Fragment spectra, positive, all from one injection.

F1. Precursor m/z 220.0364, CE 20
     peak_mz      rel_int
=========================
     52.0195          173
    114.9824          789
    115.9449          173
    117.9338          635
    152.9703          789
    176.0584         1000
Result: Reads as inorganic or metal-containing ion. Retention 1785 s.

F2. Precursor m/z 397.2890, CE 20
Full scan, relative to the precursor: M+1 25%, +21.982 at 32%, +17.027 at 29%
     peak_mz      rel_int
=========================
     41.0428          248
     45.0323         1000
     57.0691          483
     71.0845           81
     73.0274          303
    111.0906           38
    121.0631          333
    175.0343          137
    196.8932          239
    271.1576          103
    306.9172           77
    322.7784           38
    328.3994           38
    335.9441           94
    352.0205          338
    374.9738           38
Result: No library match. No confident formula. Fragments with one fitting formula: 73.0274 C3H5O2+, 71.0845 C5H11+, 57.0691 C4H9+, 45.0323 C2H5O+. Retention 1781 s.

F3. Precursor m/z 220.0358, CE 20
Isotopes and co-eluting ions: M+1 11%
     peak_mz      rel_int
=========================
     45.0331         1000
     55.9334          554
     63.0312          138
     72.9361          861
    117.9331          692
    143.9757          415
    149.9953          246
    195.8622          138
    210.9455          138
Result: Reads as inorganic or metal-containing ion. Retention 1784 s.

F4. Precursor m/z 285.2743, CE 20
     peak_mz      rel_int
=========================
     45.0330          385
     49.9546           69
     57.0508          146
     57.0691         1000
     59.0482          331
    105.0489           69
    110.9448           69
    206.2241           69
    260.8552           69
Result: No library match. Candidate ion formulas, none certain: C18H37O2+ (score 0.17, explains 56%). Fragments with one fitting formula: 59.0482 C3H7O+, 57.0691 C4H9+, 45.0330 C2H5O+. The spectrum may be mixed. Retention 1784 s.

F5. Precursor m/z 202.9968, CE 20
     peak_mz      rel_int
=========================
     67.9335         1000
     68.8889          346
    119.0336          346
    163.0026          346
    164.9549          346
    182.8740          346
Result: Reads as inorganic or metal-containing ion. Retention 1783 s.

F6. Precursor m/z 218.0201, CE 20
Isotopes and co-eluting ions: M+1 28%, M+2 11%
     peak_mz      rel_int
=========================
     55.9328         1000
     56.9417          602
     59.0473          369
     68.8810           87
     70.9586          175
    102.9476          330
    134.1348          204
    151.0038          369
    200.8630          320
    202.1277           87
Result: Reads as inorganic or metal-containing ion. Retention 1782 s.

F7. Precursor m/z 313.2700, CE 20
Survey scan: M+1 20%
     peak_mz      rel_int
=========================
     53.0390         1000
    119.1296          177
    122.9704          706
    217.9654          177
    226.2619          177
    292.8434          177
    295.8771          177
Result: Tentative composition C19H37O3+. This scan alone may not settle the call. Some main peaks are unassigned, so the spectrum may be mixed. Retention 1785 s.

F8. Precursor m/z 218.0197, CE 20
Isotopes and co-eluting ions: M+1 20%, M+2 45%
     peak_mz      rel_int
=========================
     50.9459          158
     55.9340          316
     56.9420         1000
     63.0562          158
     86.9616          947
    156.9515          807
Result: Reads as inorganic or metal-containing ion. Retention 1781 s.

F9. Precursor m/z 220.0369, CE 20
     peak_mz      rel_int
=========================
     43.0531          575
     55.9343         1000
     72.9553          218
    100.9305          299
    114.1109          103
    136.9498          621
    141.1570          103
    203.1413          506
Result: Reads as inorganic or metal-containing ion. This scan alone may not settle the call. Retention 1785 s.

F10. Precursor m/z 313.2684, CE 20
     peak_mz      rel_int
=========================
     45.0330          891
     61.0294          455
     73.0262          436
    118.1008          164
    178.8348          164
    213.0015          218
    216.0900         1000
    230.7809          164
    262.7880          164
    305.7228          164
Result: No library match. No confident formula. Fragments with one fitting formula: 73.0262 C3H5O2+, 61.0294 C2H5O2+, 45.0330 C2H5O+. Retention 1782 s.

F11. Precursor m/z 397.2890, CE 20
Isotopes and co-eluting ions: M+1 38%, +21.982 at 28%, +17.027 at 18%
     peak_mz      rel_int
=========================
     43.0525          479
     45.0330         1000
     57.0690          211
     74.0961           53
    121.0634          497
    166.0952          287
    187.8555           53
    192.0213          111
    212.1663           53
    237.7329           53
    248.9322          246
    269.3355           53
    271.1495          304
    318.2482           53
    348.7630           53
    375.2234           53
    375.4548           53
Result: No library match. No confident formula. Fragments with one fitting formula: 74.0961 C4H12N+, 57.0690 C4H9+, 45.0330 C2H5O+, 43.0525 C3H7+. Retention 1781 s.

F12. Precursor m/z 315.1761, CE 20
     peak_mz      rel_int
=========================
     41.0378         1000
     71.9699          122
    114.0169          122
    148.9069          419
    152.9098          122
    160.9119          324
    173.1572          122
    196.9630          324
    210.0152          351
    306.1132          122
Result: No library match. No confident formula. Fragments with one fitting formula: 114.0169 C4H4NO3+, 41.0378 C3H5+. Retention 1782 s.

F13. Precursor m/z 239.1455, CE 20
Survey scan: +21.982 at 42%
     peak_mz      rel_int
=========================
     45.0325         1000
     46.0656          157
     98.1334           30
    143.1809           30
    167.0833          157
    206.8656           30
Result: Likely formula C10H22O6 ([M+H]+, ion C10H23O6+). This scan alone may not settle the call. Retention 1783 s.
Fragment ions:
- 45.0325 = C2H5O+ loss of C8H18O5
Possible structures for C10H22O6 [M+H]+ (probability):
- pentaethylene glycol, OCCOCCOCCOCCOCCO 0.27
- other 0.73

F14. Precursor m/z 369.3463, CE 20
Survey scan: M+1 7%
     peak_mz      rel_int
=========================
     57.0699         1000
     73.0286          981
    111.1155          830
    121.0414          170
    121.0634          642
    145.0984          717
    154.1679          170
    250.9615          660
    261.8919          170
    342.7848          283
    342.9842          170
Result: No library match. Candidate ion formulas, none certain: C22H45N2O2+ (score 0.38, explains 49%). Fragments with one fitting formula: 111.1155 C8H15+, 73.0286 C3H5O2+, 57.0699 C4H9+. Retention 1784 s.

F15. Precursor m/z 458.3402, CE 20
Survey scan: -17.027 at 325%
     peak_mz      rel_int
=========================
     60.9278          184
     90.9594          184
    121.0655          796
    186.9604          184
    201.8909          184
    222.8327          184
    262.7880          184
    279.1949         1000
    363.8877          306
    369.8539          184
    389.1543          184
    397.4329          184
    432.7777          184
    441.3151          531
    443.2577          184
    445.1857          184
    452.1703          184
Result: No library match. Candidate ion formulas, none certain: C25H49NO4P+ (score 0.18, explains 35%); C32H44NO+ (score 0.13, explains 30%). Neutral losses: NH3 to 441.3151. Retention 1780 s.

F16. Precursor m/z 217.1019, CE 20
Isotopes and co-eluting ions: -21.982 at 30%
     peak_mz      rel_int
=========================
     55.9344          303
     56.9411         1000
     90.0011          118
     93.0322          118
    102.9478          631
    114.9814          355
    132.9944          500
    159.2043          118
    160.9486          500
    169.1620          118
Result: Reads as inorganic or metal-containing ion. This scan alone may not settle the call. Retention 1780 s.

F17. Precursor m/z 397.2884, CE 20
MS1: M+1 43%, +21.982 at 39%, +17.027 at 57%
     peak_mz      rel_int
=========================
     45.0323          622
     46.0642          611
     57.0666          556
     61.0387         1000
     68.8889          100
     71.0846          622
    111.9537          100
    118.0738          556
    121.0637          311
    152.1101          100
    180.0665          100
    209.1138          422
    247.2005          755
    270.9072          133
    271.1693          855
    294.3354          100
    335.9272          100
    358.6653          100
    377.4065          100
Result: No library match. No confident formula. Fragments with one fitting formula: 71.0846 C5H11+, 46.0642 C2H8N+, 45.0323 C2H5O+. Retention 1782 s.

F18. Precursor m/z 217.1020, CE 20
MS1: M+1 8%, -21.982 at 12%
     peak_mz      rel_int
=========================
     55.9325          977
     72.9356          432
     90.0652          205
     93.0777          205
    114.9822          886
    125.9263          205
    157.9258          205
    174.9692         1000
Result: Reads as inorganic or metal-containing ion. This scan alone may not settle the call. Retention 1784 s.

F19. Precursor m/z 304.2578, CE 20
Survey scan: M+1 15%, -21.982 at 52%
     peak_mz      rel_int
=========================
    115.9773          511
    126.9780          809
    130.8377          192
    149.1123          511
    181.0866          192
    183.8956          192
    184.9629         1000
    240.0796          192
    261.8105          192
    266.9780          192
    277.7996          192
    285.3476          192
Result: Tentative composition C18H35NNaO+. Another ion of the same compound would help confirm this. Some main peaks are unassigned, so the spectrum may be mixed. Retention 1785 s.

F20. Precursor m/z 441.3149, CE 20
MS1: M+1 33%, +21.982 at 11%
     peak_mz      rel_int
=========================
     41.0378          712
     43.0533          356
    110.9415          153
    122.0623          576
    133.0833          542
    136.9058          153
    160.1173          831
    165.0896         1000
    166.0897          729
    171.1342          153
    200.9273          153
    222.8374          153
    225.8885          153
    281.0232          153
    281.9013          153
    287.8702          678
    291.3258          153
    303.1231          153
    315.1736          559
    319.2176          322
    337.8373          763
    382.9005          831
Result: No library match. No confident formula. Fragments with one fitting formula: 43.0533 C3H7+, 41.0378 C3H5+. Retention 1781 s.

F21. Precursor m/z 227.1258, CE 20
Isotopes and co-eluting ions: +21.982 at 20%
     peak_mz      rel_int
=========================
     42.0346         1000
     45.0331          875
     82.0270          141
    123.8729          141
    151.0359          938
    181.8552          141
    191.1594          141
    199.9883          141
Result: Tentative composition C12H19O4+. This scan alone may not settle the call. Some main peaks are unassigned, so the spectrum may be mixed. Retention 1783 s.

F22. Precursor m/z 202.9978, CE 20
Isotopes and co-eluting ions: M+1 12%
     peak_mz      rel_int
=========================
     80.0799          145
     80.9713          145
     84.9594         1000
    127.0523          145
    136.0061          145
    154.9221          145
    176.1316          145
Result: Reads as inorganic or metal-containing ion. This scan alone may not settle the call. Retention 1784 s.

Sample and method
Species: Homo sapiens
Mass spectrometer: Bruker TIMS tof MS
Preparation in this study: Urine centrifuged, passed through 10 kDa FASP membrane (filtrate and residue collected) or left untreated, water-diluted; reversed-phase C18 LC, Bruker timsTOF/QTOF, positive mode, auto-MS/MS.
Run details: extract: FASP filtrate; material: urine; chromatography: Reversed phase; Bruker Intensity Solo 1.8 C18-2 (2.1 × 100 mm 1.8 μm 90 Å); sample source: Urine; factor: Metabolite peak Area
Data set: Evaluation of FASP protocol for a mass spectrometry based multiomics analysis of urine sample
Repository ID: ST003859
